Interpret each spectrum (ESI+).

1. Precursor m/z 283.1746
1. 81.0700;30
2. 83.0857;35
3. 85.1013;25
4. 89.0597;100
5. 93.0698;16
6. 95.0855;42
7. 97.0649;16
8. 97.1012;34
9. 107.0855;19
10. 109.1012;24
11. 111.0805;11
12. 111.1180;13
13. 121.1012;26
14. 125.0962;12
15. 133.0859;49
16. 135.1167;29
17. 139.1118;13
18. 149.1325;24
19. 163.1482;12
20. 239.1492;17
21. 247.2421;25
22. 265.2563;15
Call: [M+H]+ of C12H26O7; best candidate, uncertain: Hexaethylene glycol, OCCOCCOCCOCCOCCOCCO. A better scan would help confirm this. RT 0.8 min.
Fragment ions: 81.0700 C6H9+; 83.0857 C6H11+; 85.1013 C6H13+; 89.0597 C4H9O2+; 93.0698 C7H9+; 95.0855 C7H11+; 97.0649 C6H9O+; 97.1012 C7H13+; 107.0855 C8H11+; 109.1012 C8H13+; 111.0805 C7H11O+; 125.0962 C8H13O+; 133.0859 C6H13O3+; 139.1118 C9H15O+; 149.1325 C11H17+; 239.1492 C10H23O6+
Possible structures for C12H26O7 [M+H]+ (probability): Hexaethylene glycol, OCCOCCOCCOCCOCCOCCO (0.54); CC(OCCOCCO)OC(C)OCCOCCO (0.05); OCCOCCOCCOCCOCCC(O)CO (0.03); other (0.38)

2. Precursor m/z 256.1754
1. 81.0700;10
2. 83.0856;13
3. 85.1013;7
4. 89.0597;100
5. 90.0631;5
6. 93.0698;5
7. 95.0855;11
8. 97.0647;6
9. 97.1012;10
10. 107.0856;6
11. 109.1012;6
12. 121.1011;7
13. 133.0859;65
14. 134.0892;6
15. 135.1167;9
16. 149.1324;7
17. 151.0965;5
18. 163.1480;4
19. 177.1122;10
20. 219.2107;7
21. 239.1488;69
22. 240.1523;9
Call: [M+NH4]+ of C10H22O6; best candidate, uncertain: pentaethylene glycol, OCCOCCOCCOCCOCCO. RT 0.8 min.
Fragment ions: 81.0700 C6H9+; 83.0856 C6H11+; 85.1013 C6H13+; 89.0597 C4H9O2+; 93.0698 C7H9+; 95.0855 C7H11+; 97.0647 C6H9O+; 97.1012 C7H13+; 107.0856 C8H11+; 109.1012 C8H13+; 133.0859 C6H13O3+; 151.0965 C6H15O4+; 177.1122 C8H17O4+; 239.1488 C10H23O6+
Possible structures for C10H22O6 [M+NH4]+ (probability): pentaethylene glycol, OCCOCCOCCOCCOCCO (0.52); other (0.48)

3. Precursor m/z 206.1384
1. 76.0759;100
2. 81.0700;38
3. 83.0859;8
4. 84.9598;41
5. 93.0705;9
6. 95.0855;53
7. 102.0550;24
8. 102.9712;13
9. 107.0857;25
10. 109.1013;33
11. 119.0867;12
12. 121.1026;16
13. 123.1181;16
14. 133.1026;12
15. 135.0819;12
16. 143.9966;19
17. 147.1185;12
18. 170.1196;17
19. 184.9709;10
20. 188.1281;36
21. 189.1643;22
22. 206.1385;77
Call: [M+H]+ of C9H19NO4; best candidate, uncertain: Dexpanthenol, CC(C)(CO)C(O)C(=O)NCCCO. RT 0.6 min.
Fragment ions: 76.0759 C3H10NO+; 81.0700 C6H9+; 83.0859 C6H11+; 93.0705 C7H9+; 95.0855 C7H11+; 102.0550 C4H8NO2+; 107.0857 C8H11+; 109.1013 C8H13+; 188.1281 C9H18NO3+; 206.1385 C9H20NO4+ precursor
Possible structures for C9H19NO4 [M+H]+ (probability): Dexpanthenol, CC(C)(CO)C(O)C(=O)NCCCO (0.58); 2,4-dihydroxy-N-(3-hydroxypropyl)-2,3-dimethylbutanamide, CC(CO)C(C)(O)C(=O)NCCCO (0.04); other (0.38)

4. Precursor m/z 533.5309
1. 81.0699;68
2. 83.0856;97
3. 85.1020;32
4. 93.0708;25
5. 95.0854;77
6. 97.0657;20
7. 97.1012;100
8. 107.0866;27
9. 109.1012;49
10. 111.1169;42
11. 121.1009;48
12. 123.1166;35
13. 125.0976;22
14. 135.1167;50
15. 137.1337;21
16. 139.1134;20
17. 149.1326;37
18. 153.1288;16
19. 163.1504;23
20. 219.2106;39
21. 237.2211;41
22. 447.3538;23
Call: C36H69O2+; most likely C36H68O2 as [M+H]+. No structure assigned. Class: Fatty Acyls. RT 0.5 min.
Fragment ions: 81.0699 C6H9+; 83.0856 C6H11+; 85.1020 C6H13+; 93.0708 C7H9+; 95.0854 C7H11+; 97.0657 C6H9O+; 97.1012 C7H13+; 109.1012 C8H13+; 111.1169 C8H15+; 149.1326 C11H17+; 219.2106 C16H27+; 237.2211 C16H29O+
Possible structures for C36H68O2 [M+H]+ (probability): [(Z)-icos-8-enyl] (Z)-hexadec-6-enoate, CCCCCCCCCC=CCCCCC(=O)OCCCCCCCC=CCCCCCCCCCCC (0.44); other (0.56)

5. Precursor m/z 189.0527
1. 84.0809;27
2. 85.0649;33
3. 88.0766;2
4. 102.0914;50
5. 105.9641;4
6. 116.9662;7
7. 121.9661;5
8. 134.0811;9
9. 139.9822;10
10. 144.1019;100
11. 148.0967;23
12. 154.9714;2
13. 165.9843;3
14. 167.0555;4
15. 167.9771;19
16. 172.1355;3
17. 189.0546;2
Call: By mass alone: 85.0649 C5H9O+, 84.0809 C5H10N+. Possible markers: 84.0809 (lysine or pipecolate immonium). RT 0.6 min.

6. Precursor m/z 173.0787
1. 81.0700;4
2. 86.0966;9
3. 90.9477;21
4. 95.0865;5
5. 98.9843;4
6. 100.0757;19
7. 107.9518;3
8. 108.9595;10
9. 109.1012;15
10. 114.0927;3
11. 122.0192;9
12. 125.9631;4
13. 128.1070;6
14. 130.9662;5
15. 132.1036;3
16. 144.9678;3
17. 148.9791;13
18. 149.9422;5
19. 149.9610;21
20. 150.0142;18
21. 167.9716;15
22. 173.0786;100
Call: No confident match or formula. RT 0.8 min.

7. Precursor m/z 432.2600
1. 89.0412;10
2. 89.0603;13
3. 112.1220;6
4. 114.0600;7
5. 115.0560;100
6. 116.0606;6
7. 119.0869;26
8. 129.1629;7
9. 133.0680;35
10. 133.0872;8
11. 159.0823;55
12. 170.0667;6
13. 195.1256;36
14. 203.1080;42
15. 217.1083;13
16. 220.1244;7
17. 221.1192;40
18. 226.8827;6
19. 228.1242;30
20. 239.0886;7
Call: By mass alone: 129.1629 C9H21+, 89.0603 C4H9O2+. RT 1.3 min.

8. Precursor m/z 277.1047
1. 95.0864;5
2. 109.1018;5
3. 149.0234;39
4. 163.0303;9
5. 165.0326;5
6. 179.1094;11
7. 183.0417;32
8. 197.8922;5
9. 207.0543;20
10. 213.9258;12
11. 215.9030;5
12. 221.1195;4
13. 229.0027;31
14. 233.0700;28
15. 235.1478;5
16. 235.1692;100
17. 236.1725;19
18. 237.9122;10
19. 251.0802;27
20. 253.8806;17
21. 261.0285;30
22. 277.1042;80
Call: Tentative composition C10H22KO6+. Another ion of the same compound would help confirm this. Much of the strong signal is not assigned to this ion. RT 0.6 min.

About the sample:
Listed for the study as a whole: Homo sapiens, Propionibacterium acnes
Instrument: Q Exactive
Preparation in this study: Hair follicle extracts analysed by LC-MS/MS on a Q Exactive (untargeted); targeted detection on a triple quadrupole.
Project: hair follicles propimycin detection
Accession: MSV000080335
